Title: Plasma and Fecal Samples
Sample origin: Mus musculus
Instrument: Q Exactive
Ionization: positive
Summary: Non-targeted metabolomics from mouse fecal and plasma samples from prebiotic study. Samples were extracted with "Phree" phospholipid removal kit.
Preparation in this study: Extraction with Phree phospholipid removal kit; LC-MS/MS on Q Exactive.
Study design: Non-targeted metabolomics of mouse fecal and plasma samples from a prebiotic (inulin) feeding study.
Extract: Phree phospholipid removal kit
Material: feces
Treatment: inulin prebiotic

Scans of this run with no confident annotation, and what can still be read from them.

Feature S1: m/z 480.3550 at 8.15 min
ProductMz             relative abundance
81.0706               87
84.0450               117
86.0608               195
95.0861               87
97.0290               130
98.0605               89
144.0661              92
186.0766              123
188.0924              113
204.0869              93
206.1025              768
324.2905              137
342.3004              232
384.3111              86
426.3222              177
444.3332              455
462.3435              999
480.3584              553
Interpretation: Precursor loses H2O to 462.3435, 2 H2O to 444.3332, 3 H2O to 426.3222. By mass alone: 97.0290 C5H5O2+, 86.0608 C4H8NO+, 84.0450 C4H6NO+. Formula candidates: C24H50NO8+, score 0.69. The first would be C24H49NO8 as [M+H]+.

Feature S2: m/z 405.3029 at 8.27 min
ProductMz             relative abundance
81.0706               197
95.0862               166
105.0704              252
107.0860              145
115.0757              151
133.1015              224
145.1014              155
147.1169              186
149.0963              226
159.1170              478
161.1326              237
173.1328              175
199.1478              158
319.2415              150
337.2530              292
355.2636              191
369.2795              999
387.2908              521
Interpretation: Likely COC(=O)CCC(C)C1CCC2C3CC(=O)C4CC(O)CCC4(C)C3CCC12C or a close isomer (C25H40O4, [M+H]+). Class: Steroids and steroid derivatives.
Candidates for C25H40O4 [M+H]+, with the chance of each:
  COC(=O)CCC(C)C1CCC2C3C(=O)CC4CC(O)CCC4(C)C3CCC12C 0.24
  COC(=O)CCC(C)C1CCC2C3CC(=O)C4CC(O)CCC4(C)C3CCC12C 0.08
  something else 0.68

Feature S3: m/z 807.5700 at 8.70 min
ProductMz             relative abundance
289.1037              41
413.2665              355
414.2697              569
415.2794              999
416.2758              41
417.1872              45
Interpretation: The ion is C48H80NaO8+.

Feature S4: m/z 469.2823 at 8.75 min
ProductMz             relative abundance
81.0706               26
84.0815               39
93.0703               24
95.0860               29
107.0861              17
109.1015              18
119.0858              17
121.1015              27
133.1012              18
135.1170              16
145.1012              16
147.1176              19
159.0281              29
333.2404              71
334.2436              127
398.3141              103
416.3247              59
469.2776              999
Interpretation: By mass alone: 121.1015 C9H13+, 95.0860 C7H11+, 84.0815 C5H10N+. Commonly read as 84.0815 (lysine or pipecolate immonium), though other structures fit.

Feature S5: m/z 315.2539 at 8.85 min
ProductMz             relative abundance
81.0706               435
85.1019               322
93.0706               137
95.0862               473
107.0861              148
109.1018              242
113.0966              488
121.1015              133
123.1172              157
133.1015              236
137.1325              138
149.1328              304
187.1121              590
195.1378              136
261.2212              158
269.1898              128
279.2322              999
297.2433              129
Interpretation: Precursor loses H2O to 297.2433, 2 H2O to 279.2322. Likely formula C18H34O4 ([M+H]+, ion C18H35O4+).
Candidates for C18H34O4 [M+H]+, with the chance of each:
  18-hydroxy-(9,10)-epoxy-octadecanoate, O=C(O)CCCCCCCC1OC1CCCCCCCCO 0.10
  something else 0.90

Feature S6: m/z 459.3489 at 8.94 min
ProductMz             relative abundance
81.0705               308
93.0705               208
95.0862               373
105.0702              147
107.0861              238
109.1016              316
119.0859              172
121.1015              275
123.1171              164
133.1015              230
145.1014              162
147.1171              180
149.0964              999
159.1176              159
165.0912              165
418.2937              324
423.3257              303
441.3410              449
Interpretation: By mass alone: 149.0964 C10H13O+, 109.1016 C8H13+, 95.0862 C7H11+. Formula candidates: C26H51O4S+, score 0.11.

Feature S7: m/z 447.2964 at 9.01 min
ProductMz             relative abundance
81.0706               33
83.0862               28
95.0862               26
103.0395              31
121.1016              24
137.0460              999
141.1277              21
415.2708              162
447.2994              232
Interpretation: Precursor loses CH4O to 415.2708. By mass alone: 137.0460 C5H5N4O+. Formula candidates: C24H39N4O4+, score 0.25.

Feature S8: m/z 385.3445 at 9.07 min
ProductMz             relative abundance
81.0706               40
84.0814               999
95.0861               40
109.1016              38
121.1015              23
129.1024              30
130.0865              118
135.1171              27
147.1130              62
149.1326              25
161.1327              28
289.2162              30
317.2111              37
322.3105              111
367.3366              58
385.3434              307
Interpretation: Likely formula C22H44N2O3 ([M+H]+, ion C22H45N2O3+). Class: Carboxylic acids and derivatives.
Candidates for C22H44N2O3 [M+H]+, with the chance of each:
  2-amino-6-(hexadecanoylamino)hexanoic acid, CCCCCCCCCCCCCCCC(=O)NCCCCC(N)C(=O)O 0.18
  Lys-C16:0, CCCCCCCCCCCCCCCC(=O)NC(CCCCN)C(=O)O 0.12
  something else 0.70

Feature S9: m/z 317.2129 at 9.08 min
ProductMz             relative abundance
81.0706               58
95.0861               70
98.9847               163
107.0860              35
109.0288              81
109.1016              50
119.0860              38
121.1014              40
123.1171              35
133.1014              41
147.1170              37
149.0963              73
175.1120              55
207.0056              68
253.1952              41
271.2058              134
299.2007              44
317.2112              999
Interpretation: Best ion formula, uncertain: C20H29O3+.

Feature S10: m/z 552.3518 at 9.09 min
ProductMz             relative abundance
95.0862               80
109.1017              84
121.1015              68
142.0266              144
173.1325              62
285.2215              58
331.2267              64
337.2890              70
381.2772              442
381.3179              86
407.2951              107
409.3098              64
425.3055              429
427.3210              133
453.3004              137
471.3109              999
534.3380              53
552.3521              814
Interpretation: Best ion formula, uncertain: C30H50NO8+.

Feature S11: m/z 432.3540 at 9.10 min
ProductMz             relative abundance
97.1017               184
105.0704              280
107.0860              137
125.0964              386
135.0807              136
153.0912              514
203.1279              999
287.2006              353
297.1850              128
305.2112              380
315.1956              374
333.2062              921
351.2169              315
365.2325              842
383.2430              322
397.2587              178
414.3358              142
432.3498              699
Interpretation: By mass alone: 125.0964 C8H13O+, 105.0704 C8H9+, 97.1017 C7H13+.

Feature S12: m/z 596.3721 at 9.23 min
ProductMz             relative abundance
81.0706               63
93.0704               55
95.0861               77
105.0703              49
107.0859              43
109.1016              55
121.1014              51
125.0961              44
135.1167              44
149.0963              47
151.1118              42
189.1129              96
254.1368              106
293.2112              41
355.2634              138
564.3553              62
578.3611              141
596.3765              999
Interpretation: Precursor loses H2O to 578.3611. By mass alone: 95.0861 C7H11+, 93.0704 C7H9+, 81.0706 C6H9+. Formula candidates: C32H55NO7P+, score 0.89. The first would be C32H54NO7P as [M+H]+.

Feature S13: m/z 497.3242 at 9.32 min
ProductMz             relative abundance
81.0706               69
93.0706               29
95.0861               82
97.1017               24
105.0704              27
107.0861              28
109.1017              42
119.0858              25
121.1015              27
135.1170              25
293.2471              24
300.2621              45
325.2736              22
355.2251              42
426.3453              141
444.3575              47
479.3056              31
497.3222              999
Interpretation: The ion is C24H50O8P+. Class: Glycerophospholipids. This scan alone may not settle the call.

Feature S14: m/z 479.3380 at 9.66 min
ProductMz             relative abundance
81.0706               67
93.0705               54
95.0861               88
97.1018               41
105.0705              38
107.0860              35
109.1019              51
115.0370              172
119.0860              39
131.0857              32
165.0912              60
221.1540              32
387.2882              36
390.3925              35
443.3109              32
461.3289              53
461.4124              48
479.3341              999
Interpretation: Precursor loses H2O to 461.3289. By mass alone: 95.0861 C7H11+, 93.0705 C7H9+, 81.0706 C6H9+.

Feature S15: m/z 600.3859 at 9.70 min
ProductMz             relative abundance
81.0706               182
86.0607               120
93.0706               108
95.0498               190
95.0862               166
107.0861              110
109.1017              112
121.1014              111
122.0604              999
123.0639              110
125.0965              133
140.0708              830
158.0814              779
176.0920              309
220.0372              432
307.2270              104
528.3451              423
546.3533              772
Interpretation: Precursor loses 3 H2O to 546.3533. By mass alone: 140.0708 C7H10NO2+, 122.0604 C7H8NO+, 95.0498 C6H7O+. Formula candidates: C30H54N3O9+, score 0.19.
